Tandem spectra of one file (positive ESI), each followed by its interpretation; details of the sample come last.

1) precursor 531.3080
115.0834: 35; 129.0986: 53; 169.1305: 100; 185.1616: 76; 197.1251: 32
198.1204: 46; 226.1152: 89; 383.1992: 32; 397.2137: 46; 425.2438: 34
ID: No formula scored well. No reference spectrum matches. Retention 3.2 min.

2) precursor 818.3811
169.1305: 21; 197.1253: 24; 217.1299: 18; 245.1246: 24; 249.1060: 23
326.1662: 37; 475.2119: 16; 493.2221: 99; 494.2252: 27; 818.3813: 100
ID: C38H56N7O13+; most likely C38H55N7O13 as [M+H]+. No structure assigned. (p = 0.87). Retention 3.2 min.
Candidates for C38H55N7O13 [M+H]+, with the chance of each: CC(C)C(NC(=O)C1CCCN1)C(=O)NC(CCC(=O)O)C(=O)N1CCCC1C(=O)NC(Cc1ccccc1)C(=O)NC(C(=O)NC(CCC(=O)O)C(=O)O)C(C)O (in silico) (19%) | none of these (81%)
Annotated peaks: 197.1253 = C10H17N2O2+ | 818.3813 = precursor

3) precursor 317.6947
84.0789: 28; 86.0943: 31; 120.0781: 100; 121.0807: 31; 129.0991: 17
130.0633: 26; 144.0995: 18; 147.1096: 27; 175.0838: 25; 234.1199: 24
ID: By mass alone: 86.0943 C5H12N+, 84.0789 C5H10N+. Commonly read as 86.0943 (leucine or isoleucine immonium), 84.0789 (lysine or pipecolate immonium), though other structures fit. No formula scored well. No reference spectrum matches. Retention 3.2 min.

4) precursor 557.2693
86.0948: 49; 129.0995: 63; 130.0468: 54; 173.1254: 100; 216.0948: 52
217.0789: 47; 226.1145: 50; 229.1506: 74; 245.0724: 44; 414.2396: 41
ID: By mass alone: 86.0948 C5H12N+. Commonly read as 86.0948 (leucine or isoleucine immonium), though other structures fit. No formula scored well. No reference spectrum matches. Retention 3.2 min.

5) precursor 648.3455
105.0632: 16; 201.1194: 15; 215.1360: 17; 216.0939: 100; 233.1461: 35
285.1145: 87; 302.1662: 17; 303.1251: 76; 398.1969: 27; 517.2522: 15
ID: C27H50N7O11+; most likely C27H49N7O11 as [M+H]+. No structure assigned. (p = 0.88). Retention 3.2 min.
Annotated peaks: 215.1360 = C10H19N2O3+ | 517.2522 = C21H37N6O9+

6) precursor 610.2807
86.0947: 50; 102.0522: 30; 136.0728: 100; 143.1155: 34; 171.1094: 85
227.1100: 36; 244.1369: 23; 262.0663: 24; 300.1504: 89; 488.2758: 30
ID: Tentatively CC(C)C(NC(=O)C1CCCN1)C(=O)NC(CCC(=O)O)C(=O)N1CCCC1C(=O)NC(Cc1ccccc1)C(=O)O or a related isomer (C29H41N5O8, [M+Na]+). Another ion of the same compound would help confirm this. (p = 0.63). Retention 3.2 min.
Annotated peaks: 86.0947 = C5H12N+ | 143.1155 = C7H15N2O+

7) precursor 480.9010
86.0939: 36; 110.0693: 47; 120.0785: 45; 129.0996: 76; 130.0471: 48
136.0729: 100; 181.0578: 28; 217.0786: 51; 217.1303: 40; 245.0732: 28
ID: By mass alone: 86.0939 C5H12N+. Commonly read as 86.0939 (leucine or isoleucine immonium), though other structures fit. No formula scored well. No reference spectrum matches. Retention 3.2 min.

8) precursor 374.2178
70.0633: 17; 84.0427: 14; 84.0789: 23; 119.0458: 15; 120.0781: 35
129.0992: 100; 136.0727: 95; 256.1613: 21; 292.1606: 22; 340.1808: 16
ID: Ion formula probably C18H32NO7+. The call may need more than this one scan. (p = 0.54). Retention 3.2 min.

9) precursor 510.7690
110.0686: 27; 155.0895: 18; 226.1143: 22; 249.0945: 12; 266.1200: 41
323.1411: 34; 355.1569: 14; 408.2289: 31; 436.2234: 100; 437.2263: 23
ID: No formula scored well. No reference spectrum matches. Retention 3.2 min.

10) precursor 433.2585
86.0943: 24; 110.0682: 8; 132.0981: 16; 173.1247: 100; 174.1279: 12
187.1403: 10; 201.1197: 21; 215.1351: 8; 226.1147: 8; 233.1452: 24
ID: C19H37N4O7+; most likely C19H36N4O7 as [M+H]+. No structure assigned. This scan alone may not settle the call. (p = 0.72). Retention 3.3 min.
Annotated peaks: 86.0943 = C5H12N+ | 173.1247 = C8H17N2O2+ | 187.1403 = C9H19N2O2+ | 201.1197 = C9H17N2O3+ | 215.1351 = C10H19N2O3+ | 226.1147 = C10H16N3O3+ | 233.1452 = C10H21N2O4+

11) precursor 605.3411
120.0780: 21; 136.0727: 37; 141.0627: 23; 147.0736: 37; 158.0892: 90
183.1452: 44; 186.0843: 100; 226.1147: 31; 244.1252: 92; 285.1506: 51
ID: By mass alone: 147.0736 C5H11N2O3+. No formula scored well. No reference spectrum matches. Retention 3.3 min.

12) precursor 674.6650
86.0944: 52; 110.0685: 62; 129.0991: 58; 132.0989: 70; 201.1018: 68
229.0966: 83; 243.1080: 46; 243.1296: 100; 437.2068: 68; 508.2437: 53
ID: By mass alone: 86.0944 C5H12N+. Commonly read as 86.0944 (leucine or isoleucine immonium), though other structures fit. No formula scored well. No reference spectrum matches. Retention 3.3 min.

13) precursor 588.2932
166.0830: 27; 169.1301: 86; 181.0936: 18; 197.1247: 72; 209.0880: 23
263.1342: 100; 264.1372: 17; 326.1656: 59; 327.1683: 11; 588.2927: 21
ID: Tentatively CC(C)C(NC(=O)C1CCCN1)C(=O)NC(CCC(=O)O)C(=O)N1CCCC1C(=O)NC(Cc1ccccc1)C(=O)O or a related isomer (C29H41N5O8, [M+H]+). This scan alone may not settle the call. (p = 0.60). Retention 3.3 min.
Candidates for C29H41N5O8 [M+H]+, with the chance of each: CC(C)C(NC(=O)C1CCCN1)C(=O)NC(CCC(=O)O)C(=O)N1CCCC1C(=O)NC(Cc1ccccc1)C(=O)O (60%) | none of these (40%)

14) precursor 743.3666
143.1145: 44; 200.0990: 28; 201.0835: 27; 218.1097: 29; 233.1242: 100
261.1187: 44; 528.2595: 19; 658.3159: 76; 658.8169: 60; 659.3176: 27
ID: No formula scored well. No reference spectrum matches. Retention 3.3 min.

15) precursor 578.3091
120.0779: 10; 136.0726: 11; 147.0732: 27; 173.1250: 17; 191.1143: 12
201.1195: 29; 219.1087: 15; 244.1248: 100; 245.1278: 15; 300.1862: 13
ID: C28H44N5O8+; most likely C28H43N5O8 as [M+H]+. No structure assigned. (p = 0.80). Retention 3.3 min.

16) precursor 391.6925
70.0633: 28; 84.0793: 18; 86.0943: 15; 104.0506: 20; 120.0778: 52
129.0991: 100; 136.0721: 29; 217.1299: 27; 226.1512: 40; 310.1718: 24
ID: By mass alone: 86.0943 C5H12N+, 84.0793 C5H10N+, 70.0633 C4H8N+. Commonly read as 86.0943 (leucine or isoleucine immonium), 84.0793 (lysine or pipecolate immonium), 70.0633 (proline immonium), though other structures fit. No formula scored well. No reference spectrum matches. Retention 3.3 min.

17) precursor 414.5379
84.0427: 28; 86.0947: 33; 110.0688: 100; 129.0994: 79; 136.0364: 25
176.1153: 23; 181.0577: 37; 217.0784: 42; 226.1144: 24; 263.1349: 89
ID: By mass alone: 86.0947 C5H12N+. Commonly read as 86.0947 (leucine or isoleucine immonium), though other structures fit. No formula scored well. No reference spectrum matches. Retention 3.3 min.

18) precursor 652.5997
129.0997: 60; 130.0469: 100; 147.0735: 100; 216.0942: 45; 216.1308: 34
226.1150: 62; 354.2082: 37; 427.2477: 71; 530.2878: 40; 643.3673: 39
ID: By mass alone: 147.0735 C5H11N2O3+. No formula scored well. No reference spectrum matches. Retention 3.3 min.

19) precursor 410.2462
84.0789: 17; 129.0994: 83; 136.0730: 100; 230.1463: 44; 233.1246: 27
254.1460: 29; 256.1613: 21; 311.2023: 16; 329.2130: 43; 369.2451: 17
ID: By mass alone: 84.0789 C5H10N+. Commonly read as 84.0789 (lysine or pipecolate immonium), though other structures fit. No formula scored well. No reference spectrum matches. Retention 3.3 min.

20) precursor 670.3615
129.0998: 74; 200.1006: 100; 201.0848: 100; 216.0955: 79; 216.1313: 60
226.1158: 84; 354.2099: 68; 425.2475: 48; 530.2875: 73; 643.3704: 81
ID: No formula scored well. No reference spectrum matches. Retention 3.3 min.

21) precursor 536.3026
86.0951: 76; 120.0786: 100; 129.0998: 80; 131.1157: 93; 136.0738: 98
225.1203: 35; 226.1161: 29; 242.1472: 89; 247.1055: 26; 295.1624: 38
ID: C26H42N5O7+; most likely C26H41N5O7 as [M+H]+. No structure assigned. Class: Polypeptides. This scan alone may not settle the call. (p = 0.93). Retention 3.3 min.
Annotated peaks: 86.0951 = C5H12N+ | 131.1157 = C6H15N2O+ | 136.0738 = C8H10NO+ | 225.1203 = C11H17N2O3+ | 226.1161 = C10H16N3O3+ | 242.1472 = C11H20N3O3+ | 247.1055 = C13H15N2O3+ | 295.1624 = C15H23N2O4+

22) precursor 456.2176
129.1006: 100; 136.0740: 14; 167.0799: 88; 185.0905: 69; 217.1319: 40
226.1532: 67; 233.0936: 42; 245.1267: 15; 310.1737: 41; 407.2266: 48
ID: No formula scored well. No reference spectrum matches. Retention 3.3 min.

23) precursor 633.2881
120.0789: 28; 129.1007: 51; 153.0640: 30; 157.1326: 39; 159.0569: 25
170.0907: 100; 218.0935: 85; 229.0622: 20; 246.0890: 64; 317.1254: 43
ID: No formula scored well. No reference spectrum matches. Retention 3.4 min.

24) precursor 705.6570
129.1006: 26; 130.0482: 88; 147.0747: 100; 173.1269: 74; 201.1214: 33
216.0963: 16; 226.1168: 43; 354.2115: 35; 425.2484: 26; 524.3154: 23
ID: No formula scored well. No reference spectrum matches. Retention 3.4 min.

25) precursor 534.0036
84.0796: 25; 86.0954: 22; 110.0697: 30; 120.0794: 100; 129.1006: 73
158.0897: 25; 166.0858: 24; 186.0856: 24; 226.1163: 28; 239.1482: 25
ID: By mass alone: 86.0954 C5H12N+, 84.0796 C5H10N+. Commonly read as 86.0954 (leucine or isoleucine immonium), 84.0796 (lysine or pipecolate immonium), though other structures fit. No formula scored well. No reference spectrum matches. Retention 3.4 min.

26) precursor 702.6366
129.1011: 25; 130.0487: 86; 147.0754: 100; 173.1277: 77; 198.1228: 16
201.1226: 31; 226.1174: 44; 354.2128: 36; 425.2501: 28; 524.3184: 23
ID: No formula scored well. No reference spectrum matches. Retention 3.4 min.

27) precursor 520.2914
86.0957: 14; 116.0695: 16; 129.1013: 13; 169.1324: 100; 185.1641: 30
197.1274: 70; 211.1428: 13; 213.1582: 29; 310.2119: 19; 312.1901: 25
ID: Ion formula probably C22H42N5O9+. Another ion of the same compound would help confirm this. (p = 0.63). Retention 3.4 min.
Annotated peaks: 86.0957 = C5H12N+ | 116.0695 = C5H10NO2+ | 169.1324 = C9H17N2O+ | 185.1641 = C10H21N2O+ | 197.1274 = C10H17N2O2+ | 211.1428 = C11H19N2O2+ | 213.1582 = C11H21N2O2+

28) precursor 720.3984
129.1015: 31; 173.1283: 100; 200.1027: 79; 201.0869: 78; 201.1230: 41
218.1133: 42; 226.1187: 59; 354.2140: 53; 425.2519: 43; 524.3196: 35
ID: No formula scored well. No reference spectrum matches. Retention 3.4 min.

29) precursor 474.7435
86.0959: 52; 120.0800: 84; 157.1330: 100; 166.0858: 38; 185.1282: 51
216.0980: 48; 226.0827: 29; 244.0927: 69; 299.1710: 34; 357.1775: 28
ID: By mass alone: 86.0959 C5H12N+. Commonly read as 86.0959 (leucine or isoleucine immonium), though other structures fit. No formula scored well. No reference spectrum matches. Retention 3.4 min.

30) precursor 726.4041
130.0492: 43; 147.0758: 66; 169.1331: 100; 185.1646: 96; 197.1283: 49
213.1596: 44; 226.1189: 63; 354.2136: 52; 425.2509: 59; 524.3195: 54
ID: No formula scored well. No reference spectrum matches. Retention 3.4 min.

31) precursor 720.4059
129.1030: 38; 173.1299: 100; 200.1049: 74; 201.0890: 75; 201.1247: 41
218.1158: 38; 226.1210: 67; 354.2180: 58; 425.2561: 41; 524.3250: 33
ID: Tentative formulas, best first: C42H58NO9+ 0.09. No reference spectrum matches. Retention 3.4 min.

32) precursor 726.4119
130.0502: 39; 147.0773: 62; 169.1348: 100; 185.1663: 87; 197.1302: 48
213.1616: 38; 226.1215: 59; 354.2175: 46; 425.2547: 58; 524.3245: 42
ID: No formula scored well. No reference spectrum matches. Retention 3.4 min.

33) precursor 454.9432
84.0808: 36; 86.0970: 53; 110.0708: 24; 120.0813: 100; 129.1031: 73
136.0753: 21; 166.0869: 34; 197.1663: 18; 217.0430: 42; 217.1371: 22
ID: By mass alone: 86.0970 C5H12N+, 84.0808 C5H10N+. Commonly read as 86.0970 (leucine or isoleucine immonium), 84.0808 (lysine or pipecolate immonium), though other structures fit. No formula scored well. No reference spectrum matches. Retention 3.4 min.

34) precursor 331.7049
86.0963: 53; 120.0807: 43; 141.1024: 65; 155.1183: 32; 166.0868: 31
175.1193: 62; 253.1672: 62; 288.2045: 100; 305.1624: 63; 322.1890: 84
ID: By mass alone: 86.0963 C5H12N+. Commonly read as 86.0963 (leucine or isoleucine immonium), though other structures fit. No formula scored well. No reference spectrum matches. Retention 3.5 min.

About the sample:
Organism or sample type: Mus musculus
Acquired on: impact
Method: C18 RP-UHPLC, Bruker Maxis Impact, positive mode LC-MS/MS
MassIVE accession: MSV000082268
